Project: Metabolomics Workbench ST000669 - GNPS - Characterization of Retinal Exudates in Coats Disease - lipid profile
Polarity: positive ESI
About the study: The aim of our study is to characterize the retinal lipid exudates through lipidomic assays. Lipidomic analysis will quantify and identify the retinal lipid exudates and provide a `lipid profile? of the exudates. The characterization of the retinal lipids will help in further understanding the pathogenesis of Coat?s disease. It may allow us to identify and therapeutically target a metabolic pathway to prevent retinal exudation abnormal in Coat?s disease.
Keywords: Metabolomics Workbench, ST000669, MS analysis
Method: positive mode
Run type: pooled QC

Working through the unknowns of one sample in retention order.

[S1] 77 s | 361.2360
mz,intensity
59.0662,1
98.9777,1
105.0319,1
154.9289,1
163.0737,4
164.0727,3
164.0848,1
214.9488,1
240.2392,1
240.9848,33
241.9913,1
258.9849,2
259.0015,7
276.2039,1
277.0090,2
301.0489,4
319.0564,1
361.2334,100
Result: Ion formula C20H34NaO4+; adduct and structure open. Another ion of the same compound would help confirm this.

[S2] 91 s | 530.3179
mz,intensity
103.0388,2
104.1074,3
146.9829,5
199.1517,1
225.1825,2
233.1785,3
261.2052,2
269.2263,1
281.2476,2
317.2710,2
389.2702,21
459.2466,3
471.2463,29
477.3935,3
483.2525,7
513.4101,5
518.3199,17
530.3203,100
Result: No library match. Formula: undetermined. Neutral losses: C3H9N to 471.2463. Low-mass fragments fit 104.1074 C5H14NO+, 103.0388 C4H7O3+.

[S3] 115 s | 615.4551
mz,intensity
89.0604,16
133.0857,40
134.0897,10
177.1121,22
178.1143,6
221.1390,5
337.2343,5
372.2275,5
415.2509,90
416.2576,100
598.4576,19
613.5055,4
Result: Best ion formula, uncertain: C36H64NaO6+. Another ion of the same compound would help confirm this.

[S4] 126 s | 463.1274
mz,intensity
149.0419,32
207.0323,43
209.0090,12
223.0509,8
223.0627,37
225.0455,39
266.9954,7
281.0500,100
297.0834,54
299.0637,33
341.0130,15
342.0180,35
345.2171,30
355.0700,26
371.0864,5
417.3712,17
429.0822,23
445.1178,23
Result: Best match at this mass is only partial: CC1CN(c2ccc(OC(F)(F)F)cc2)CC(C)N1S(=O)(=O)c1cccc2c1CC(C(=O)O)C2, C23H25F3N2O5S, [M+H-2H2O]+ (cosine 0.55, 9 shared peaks). Formula: undetermined. Neutral losses: H2O to 445.1178.

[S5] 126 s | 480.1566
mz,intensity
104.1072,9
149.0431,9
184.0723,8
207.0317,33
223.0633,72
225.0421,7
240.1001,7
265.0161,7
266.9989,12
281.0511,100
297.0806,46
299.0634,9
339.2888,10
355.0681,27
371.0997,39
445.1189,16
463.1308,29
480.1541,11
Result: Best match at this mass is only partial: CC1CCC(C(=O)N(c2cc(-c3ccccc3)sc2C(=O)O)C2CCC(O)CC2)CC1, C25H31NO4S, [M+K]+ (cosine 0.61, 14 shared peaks). Formula: undetermined. Neutral losses: NH3 to 463.1308, H2O + NH3 to 445.1189. Low-mass fragments fit 104.1072 C5H14NO+.

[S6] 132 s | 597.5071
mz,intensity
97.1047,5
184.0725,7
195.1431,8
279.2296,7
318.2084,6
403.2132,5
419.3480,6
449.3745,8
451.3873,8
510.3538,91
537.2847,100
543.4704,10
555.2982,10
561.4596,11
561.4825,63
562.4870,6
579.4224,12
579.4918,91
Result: Best ion formula, uncertain: C36H69O6+.

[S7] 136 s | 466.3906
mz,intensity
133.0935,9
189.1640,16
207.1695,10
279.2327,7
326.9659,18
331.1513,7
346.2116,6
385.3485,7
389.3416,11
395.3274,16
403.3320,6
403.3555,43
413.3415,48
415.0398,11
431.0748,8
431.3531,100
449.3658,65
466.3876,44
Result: Tentatively the lipid FA 28:4;O2 (C28H48O4, [M+NH4]+). Confidence 0.56.
Fragment ions: 189.1640 = C14H21+; 279.2327 = C18H31O2+ loss of C10H21NO2; 385.3485 = C27H45O+ loss of CH7NO3; 389.3416 = C26H45O2+ loss of C2H7NO2; 403.3555 = C27H47O2+ loss of CH5NO2; 413.3415 = C28H45O2+ loss of 2 H2O + NH3; 431.3531 = C28H47O3+ loss of H2O + NH3; 449.3658 = C28H49O4+ loss of NH3; 466.3876 = precursor

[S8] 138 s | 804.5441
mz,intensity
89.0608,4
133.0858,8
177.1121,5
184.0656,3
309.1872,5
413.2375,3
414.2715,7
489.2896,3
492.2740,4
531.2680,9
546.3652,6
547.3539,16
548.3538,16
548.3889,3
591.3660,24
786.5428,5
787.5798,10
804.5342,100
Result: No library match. Formula: undetermined. Low-mass fragments fit 89.0608 C4H9O2+.

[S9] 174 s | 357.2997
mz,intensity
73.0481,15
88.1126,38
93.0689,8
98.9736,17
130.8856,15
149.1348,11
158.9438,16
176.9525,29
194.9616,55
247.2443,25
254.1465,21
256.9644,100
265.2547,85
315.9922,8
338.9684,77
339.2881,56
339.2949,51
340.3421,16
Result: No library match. Formula: undetermined. Neutral losses: H2O to 339.2881. Low-mass fragments fit 88.1126 C5H14N+.

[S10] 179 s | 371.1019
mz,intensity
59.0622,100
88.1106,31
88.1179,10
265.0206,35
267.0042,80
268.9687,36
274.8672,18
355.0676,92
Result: Reads as siloxane background ion. Confidence 0.95.

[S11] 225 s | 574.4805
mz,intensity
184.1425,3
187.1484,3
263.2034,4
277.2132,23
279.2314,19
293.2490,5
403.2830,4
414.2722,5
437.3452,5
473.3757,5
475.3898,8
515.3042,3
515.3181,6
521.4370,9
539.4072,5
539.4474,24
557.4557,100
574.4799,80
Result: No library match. Candidate ion formulas, none certain: C34H65NNaO4+, score 0.11. Neutral losses: NH3 to 557.4557.

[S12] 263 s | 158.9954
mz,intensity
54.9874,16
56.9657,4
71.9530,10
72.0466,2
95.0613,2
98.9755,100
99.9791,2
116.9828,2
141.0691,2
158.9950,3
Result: Reads as inorganic or metal-containing ion. Confidence 0.80.

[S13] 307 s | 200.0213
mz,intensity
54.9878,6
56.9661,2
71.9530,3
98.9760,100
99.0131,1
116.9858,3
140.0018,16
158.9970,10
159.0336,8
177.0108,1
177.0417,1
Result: Reads as calcium adduct ion (CaC6H10NO4+). Confidence 0.80.

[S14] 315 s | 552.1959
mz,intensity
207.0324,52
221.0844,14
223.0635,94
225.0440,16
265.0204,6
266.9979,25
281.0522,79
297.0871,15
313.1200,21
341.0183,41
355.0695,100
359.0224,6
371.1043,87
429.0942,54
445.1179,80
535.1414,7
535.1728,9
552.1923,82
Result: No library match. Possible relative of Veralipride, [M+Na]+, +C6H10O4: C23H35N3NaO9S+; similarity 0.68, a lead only. Formula: undetermined.

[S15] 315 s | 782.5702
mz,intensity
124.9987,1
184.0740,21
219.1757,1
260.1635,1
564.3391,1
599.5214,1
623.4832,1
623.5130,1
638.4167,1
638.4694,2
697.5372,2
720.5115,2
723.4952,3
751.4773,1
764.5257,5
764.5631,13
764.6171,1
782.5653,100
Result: Likely formula C44H80NO8P ([M+H]+, ion C44H81NO8P+). Likely class: Glycerophospholipids. Confidence 0.83.
Fragment ions: 184.0740 = C5H15NO4P+; 219.1757 = C15H23O+; 260.1635 = C16H22NO2+; 638.4167 = C35H61NO7P+ loss of C9H20O; 638.4694 = C37H67O6P+•; 723.4952 = C41H72O8P+ loss of C3H9N; 764.5631 = C44H79NO7P+ loss of H2O; 782.5653 = precursor

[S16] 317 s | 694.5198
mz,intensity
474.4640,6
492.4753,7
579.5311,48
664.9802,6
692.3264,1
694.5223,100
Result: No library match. Candidate ion formulas, none certain: C38H73NNaO8+, score 0.12.

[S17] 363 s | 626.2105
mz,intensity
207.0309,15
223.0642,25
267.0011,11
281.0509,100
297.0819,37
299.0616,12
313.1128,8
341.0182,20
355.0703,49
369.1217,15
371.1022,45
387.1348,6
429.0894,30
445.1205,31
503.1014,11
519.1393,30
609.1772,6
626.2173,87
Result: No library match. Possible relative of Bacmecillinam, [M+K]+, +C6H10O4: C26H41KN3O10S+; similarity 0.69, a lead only. Formula: undetermined.

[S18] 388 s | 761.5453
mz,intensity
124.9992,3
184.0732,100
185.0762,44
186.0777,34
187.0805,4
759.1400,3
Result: Best ion formula, uncertain: C40H78N2O9P+. Confidence 0.79.
Fragment ions: 184.0732 = C5H15NO4P+

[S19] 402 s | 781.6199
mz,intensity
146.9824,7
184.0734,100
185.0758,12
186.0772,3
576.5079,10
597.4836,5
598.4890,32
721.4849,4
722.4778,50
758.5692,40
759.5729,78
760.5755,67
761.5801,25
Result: Tentatively the lipid SM 40:4;O2 (C45H85N2O6P, [M+H]+).

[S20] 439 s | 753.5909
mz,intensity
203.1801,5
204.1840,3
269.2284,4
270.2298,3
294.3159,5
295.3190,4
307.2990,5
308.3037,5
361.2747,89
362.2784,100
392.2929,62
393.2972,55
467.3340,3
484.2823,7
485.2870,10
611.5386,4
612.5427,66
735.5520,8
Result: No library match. Candidate ion formulas, none certain: C43H82N2O6P+, score 0.14.

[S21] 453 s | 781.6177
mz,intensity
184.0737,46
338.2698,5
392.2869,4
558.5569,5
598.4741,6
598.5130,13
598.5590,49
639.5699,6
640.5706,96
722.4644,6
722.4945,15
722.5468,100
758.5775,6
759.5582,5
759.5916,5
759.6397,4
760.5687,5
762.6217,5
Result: Likely formula C43H87N2O6P ([M+Na]+, ion C43H87N2NaO6P+). Likely class: Sphingolipids. Confidence 0.85.
Fragment ions: 338.2698 = C20H36NO3+; 598.5590 = C40H72NO2+ loss of C3H15NNaO4P; 640.5706 = C42H74NO3+ loss of CH13NNaO3P; 722.5468 = C40H78NNaO6P+ loss of C3H9N

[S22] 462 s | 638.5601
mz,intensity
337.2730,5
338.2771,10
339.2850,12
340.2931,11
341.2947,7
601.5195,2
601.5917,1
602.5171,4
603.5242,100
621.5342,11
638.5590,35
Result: Best ion formula, uncertain: C39H74NO5+. The selected precursor is its M+2 isotope peak. Confidence 0.57.

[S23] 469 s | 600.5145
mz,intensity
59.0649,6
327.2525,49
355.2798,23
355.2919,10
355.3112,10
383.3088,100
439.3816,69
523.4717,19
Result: Ion formula C35H70NO6+; adduct and structure open.

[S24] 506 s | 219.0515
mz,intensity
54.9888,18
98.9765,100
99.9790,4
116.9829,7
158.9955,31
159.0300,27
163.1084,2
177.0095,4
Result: Reads as metal adduct ion. Confidence 0.60.

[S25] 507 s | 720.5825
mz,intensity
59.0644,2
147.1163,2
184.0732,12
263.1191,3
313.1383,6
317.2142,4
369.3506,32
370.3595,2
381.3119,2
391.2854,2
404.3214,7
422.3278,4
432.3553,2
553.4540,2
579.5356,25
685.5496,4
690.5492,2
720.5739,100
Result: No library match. Formula: undetermined. Neutral losses: H2O + NH3 to 685.5496. Low-mass fragments fit 147.1163 C11H15+.
